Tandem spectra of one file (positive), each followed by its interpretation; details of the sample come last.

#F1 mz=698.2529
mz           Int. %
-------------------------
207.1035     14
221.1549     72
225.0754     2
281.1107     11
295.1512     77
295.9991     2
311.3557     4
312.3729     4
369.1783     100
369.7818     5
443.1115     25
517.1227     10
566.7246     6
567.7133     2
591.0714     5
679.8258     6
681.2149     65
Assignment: Likely siloxane background ion. A better scan would help confirm this. It comes off at 3833 s.

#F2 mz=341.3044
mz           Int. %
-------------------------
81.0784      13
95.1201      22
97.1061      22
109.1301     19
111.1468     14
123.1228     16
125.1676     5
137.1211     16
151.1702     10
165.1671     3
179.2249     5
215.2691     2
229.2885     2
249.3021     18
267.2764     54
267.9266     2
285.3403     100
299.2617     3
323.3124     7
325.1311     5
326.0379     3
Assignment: Ion formula C21H41O3+; adduct and structure open. A better scan would help confirm this. It comes off at 3829 s.

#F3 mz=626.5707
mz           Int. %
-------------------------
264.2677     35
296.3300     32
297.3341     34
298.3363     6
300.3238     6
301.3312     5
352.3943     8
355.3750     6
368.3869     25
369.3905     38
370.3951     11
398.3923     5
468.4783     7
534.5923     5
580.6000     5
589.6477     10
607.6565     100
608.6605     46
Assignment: Best ion formula, uncertain: C38H76NO5+. It comes off at 3791 s.

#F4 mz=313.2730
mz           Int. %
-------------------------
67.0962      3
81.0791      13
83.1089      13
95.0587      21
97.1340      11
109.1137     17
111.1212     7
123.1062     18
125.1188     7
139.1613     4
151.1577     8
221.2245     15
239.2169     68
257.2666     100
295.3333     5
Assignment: Best ion formula, uncertain: C19H37O3+. It comes off at 3829 s.

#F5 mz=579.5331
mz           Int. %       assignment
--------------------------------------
95.0854      38           C7H11+
97.1011      18           C7H13+
99.0804      1
99.1168      1
109.1010     29           C8H13+
111.1166     9            C8H15+
123.1166     18           C9H15+
125.1322     3            C9H17+
137.1321     9            C10H17+
139.1478     1
151.1477     4            C11H19+
165.1633     2            C12H21+
179.1787     1
221.2258     3            C16H29+
239.2363     14           C16H31O+
249.2569     2            C18H33+
267.2677     9            C18H35O+
579.5328     100          C37H71O4+ precursor
Assignment: Best ion formula, uncertain: C37H71O4+. It comes off at 3824 s.

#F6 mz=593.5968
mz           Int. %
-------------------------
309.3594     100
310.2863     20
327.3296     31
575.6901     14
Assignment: Ion formula C38H77N2O2+; adduct and structure open. A better scan would help confirm this. Some main peaks are unassigned, so the spectrum may be mixed. It comes off at 3790 s.

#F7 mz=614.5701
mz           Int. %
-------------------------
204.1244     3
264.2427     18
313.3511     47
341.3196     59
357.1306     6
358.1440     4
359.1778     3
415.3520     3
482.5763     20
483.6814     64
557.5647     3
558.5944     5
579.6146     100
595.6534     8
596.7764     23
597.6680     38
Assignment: Best ion formula, uncertain: C37H76NO5+. Some main peaks are unassigned, so the spectrum may be mixed. It comes off at 3824 s.

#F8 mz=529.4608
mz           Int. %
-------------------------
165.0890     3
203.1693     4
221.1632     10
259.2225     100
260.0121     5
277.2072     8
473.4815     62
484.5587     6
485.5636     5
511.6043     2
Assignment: Ion formula C35H61O3+; adduct and structure open. A better scan would help confirm this. Some main peaks are unassigned, so the spectrum may be mixed. It comes off at 3822 s.

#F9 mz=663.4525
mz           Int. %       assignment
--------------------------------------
439.2022     5            C26H32O4P+
495.2642     69           C30H40O4P+
551.3269     100          C34H48O4P+
607.3893     58           C38H56O4P+
663.4521     14           C42H64O4P+ precursor
Assignment: [M+H]+ of C42H63O4P; probably Tris(2,4-di-tert-butylphenyl)phosphate, CC(C)(C)c1ccc(OP(=O)(Oc2ccc(C(C)(C)C)cc2C(C)(C)C)Oc2ccc(C(C)(C)C)cc2C(C)(C)C)c(C(C)(C)C)c1 or a near isomer. Likely class: Organic phosphoric acids and derivatives. It comes off at 3801 s.
Chance of each structure for C42H63O4P [M+H]+: 40% Tris(2,4-di-tert-butylphenyl)phosphate, CC(C)(C)c1ccc(OP(=O)(Oc2ccc(C(C)(C)C)cc2C(C)(C)C)Oc2ccc(C(C)(C)C)cc2C(C)(C)C)c(C(C)(C)C)c1 | 4% tris(3,5-ditert-butylphenyl) phosphate, CC(C)(C)c1cc(OP(=O)(Oc2cc(C(C)(C)C)cc(C(C)(C)C)c2)Oc2cc(C(C)(C)C)cc(C(C)(C)C)c2)cc(C(C)(C)C)c1 | 56% something else

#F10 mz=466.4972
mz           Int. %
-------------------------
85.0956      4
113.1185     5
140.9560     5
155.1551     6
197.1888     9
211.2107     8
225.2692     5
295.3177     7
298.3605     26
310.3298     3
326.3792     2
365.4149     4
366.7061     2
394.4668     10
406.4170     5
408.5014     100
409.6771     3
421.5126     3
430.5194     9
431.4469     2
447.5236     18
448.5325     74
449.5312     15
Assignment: Best ion formula, uncertain: C31H64NO+. A better scan would help confirm this. It comes off at 3797 s.

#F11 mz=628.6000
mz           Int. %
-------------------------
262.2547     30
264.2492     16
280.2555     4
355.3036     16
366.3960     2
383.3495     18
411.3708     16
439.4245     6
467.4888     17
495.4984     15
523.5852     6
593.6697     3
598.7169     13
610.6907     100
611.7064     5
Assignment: Ion formula C42H78NO2+; adduct and structure open. A better scan would help confirm this. Some main peaks are unassigned, so the spectrum may be mixed. It comes off at 3798 s.

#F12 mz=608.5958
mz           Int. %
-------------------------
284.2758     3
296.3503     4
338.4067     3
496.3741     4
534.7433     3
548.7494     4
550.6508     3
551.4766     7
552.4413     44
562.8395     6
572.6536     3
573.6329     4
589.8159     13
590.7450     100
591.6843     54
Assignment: Best ion formula, uncertain: C39H78NO3+. It comes off at 3817 s.

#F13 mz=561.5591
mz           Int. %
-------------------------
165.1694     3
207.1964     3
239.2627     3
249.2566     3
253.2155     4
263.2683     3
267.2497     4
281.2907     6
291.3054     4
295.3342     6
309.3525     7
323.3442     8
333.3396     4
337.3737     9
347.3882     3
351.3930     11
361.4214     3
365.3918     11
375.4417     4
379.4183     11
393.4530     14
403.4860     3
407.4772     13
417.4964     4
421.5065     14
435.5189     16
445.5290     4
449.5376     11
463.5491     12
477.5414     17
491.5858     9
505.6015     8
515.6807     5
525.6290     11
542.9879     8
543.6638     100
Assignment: Best ion formula, uncertain: C38H73O2+. A better scan would help confirm this. Some main peaks are unassigned, so the spectrum may be mixed. It comes off at 3826 s.

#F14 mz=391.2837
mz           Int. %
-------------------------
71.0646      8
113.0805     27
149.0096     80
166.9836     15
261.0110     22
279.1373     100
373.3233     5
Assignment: Best ion formula, uncertain: C24H39O4+. A better scan would help confirm this. Some main peaks are unassigned, so the spectrum may be mixed. It comes off at 3820 s.

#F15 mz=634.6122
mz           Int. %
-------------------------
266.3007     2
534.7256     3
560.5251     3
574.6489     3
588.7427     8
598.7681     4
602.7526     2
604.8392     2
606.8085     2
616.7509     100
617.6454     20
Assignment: Ion formula C41H80NO3+; adduct and structure open. A better scan would help confirm this. Some main peaks are unassigned, so the spectrum may be mixed. It comes off at 3802 s.

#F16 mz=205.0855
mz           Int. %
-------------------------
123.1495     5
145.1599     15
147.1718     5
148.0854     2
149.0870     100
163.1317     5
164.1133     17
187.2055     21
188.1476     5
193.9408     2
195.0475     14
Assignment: Ion formula C12H13O3+; adduct and structure open. A better scan would help confirm this. Some main peaks are unassigned, so the spectrum may be mixed. It comes off at 3821 s.

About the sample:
Organism or sample type: Homo sapiens
Mass spectrometer: LTQ Orbitrap Velos
Treatment: mock infection (control)
Material: primary lung fibroblasts
Method: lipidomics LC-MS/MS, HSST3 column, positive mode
Time: 36 h
Study: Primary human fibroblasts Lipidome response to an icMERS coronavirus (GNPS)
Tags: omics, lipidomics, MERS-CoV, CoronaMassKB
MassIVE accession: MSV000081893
